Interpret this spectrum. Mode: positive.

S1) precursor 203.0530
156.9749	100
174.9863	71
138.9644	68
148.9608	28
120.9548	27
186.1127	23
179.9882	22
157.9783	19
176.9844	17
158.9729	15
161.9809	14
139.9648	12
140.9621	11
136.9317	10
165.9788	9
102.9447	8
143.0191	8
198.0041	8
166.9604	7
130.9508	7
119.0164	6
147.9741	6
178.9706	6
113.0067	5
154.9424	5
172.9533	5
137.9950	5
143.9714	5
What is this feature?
Reads as inorganic or metal-containing ion. RT = 0.2 min

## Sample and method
Species: Rhinoceros unicornis
Instrument: maXis
Preparation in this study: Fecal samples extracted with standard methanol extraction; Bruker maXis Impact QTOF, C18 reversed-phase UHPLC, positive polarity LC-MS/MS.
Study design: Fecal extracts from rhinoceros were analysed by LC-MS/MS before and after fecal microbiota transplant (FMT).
Sample: extract: methanol; material: feces; method: maXis C18 UHPLC positive
Data set: SD Zoo - Rhino FMT - Maxis
MassIVE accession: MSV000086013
